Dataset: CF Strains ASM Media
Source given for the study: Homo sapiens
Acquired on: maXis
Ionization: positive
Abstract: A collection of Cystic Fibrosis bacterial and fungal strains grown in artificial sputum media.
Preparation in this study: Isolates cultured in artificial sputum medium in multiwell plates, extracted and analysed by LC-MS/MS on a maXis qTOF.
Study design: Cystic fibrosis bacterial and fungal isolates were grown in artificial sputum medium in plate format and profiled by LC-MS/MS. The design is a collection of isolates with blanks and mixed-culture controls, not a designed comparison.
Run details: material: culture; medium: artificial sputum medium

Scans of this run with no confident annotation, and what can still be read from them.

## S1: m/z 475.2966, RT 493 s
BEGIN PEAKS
	61.9749 = 5
	109.8857 = 5
	143.0367 = 5
	149.0953 = 5 C10H13O+
	175.1070 = 6
	187.1496 = 5 C14H19+
	215.0253 = 5
	220.0682 = 6
	251.0462 = 100 C12H12O4P+
	252.0518 = 16
	256.9666 = 7
	280.1588 = 5
	283.2550 = 5
	285.1115 = 6
	307.1085 = 80 C16H20O4P+ (loss of C12H24)
	308.1109 = 26
	309.1155 = 5
	325.1232 = 5
	328.2511 = 5
	355.2632 = 6
	363.1726 = 50 C20H28O4P+ (loss of C8H16)
	363.2583 = 5
	364.1742 = 19
	365.1625 = 5
	381.1685 = 5
	416.2748 = 5
	419.2264 = 5
	473.3162 = 5
END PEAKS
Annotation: C28H44O4P+; most likely C28H43O4P as [M+H]+. No structure assigned. Likely class: Organic phosphoric acids and derivatives. (p = 0.85).
Structure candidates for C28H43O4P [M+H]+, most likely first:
bis(2,4-ditert-butylphenyl) hydrogen phosphate, CC(C)(C)c1ccc(OP(=O)(O)Oc2ccc(C(C)(C)C)cc2C(C)(C)C)c(C(C)(C)C)c1 0.30
bis(2,6-ditert-butylphenyl) hydrogen phosphate, CC(C)(C)c1cccc(C(C)(C)C)c1OP(=O)(O)Oc1c(C(C)(C)C)cccc1C(C)(C)C 0.07
CC(C)(C)CC(C)(C)c1ccc(OP(=O)(O)Oc2ccc(C(C)(C)CC(C)(C)C)cc2)cc1 0.04
bis(3,5-ditert-butylphenyl) hydrogen phosphate, CC(C)(C)c1cc(OP(=O)(O)Oc2cc(C(C)(C)C)cc(C(C)(C)C)c2)cc(C(C)(C)C)c1 0.03
none of these 0.56

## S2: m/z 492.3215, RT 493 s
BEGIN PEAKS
	103.0542 = 10 C8H7+
	104.1083 = 9 C5H14NO+
	107.0844 = 10 C8H11+
	116.0995 = 10
	139.0776 = 8
	146.0599 = 8 C9H8NO+
	157.0633 = 8
	185.0808 = 8
	188.0154 = 10
	192.0765 = 7 C9H10N3O2+
	196.0836 = 8
	202.8777 = 8
	218.1585 = 8
	251.0458 = 21
	253.8596 = 11
	261.1675 = 8
	307.1115 = 53
	319.2061 = 10 C23H27O+ (loss of C7H15N3O2)
	342.4251 = 8
	353.2690 = 9
	363.1724 = 100 C22H23N2O3+ (loss of C8H19N)
	364.1723 = 11
	393.2178 = 10 C24H29N2O3+ (loss of C6H13N)
	419.2323 = 20 C26H31N2O3+ (loss of C4H11N)
	434.3196 = 8 C28H40N3O+ (loss of C2H2O2)
	467.3326 = 8
	490.3020 = 14
	490.3504 = 10
END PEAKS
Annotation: Ion formula probably C30H42N3O3+. (p = 0.54)

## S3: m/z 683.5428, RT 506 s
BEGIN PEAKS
	121.1022 = 7 C9H13+
	149.0954 = 6 C10H13O+
	151.9807 = 6
	167.0759 = 7
	175.9420 = 6
	184.0725 = 9
	279.2281 = 6 C16H32NaO2+
	295.0788 = 6
	349.2730 = 7
	351.2572 = 8
	352.2313 = 6
	353.2675 = 100
	354.2694 = 28
	370.1867 = 7
	379.2678 = 6 C19H39O7+
	468.2616 = 8
	486.2831 = 9
	496.2758 = 6
	538.3694 = 12
	551.3263 = 10
	552.3155 = 12
	607.3915 = 7
	608.3909 = 8
	620.4109 = 6
	650.5297 = 7
	664.4658 = 8
	680.4111 = 8
	681.2076 = 6
END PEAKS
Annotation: Composition C38H76NaO8+; not identified further. A better scan would help confirm this. (p = 0.91)

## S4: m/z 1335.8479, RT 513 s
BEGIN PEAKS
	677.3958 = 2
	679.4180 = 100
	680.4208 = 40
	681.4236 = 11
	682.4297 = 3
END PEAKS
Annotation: Ion formula probably C78H120NaO16+. Another ion of the same compound would help confirm this. Much of the strong signal is not assigned to this ion.

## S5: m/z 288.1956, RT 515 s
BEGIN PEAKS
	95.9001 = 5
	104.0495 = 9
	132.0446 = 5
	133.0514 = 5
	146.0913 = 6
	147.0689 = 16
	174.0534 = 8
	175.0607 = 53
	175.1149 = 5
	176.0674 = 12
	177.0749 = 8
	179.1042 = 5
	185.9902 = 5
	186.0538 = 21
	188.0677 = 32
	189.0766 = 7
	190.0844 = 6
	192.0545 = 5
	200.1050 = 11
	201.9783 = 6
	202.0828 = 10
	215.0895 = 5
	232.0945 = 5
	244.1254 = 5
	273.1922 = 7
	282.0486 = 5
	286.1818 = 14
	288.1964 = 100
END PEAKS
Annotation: Composition C18H26NO2+; not identified further. Much of the strong signal is not assigned to this ion.

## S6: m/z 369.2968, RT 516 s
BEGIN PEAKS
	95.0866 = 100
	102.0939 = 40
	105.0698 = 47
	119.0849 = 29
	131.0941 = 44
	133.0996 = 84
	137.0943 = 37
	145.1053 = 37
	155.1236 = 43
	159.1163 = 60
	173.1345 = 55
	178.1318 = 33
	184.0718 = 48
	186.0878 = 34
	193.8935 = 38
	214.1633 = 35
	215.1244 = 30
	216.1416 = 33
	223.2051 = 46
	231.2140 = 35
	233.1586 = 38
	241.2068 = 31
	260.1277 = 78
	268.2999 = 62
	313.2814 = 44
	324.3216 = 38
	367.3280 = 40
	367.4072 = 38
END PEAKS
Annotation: By mass alone: 105.0698 C8H9+, 95.0866 C7H11+.

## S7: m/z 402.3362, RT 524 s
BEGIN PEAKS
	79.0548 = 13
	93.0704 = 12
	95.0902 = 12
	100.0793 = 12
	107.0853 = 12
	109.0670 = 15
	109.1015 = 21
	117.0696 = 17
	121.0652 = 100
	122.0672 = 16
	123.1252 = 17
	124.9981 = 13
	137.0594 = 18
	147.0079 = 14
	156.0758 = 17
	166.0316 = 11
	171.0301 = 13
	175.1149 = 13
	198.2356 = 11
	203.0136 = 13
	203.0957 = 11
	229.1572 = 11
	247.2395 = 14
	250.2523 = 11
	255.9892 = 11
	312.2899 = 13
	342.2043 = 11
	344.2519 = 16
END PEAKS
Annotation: C26H44NO2+; most likely C26H43NO2 as [M+H]+. No structure assigned.

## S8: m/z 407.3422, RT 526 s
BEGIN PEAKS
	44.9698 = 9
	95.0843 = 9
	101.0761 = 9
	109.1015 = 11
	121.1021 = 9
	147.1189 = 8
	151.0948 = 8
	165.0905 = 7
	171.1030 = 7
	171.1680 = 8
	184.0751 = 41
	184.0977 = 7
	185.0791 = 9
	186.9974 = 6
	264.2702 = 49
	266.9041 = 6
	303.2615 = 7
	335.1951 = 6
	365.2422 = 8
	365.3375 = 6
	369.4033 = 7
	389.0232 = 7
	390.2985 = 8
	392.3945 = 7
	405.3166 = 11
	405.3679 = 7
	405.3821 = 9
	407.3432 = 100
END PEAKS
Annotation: By mass alone: 121.1021 C9H13+, 109.1015 C8H13+.
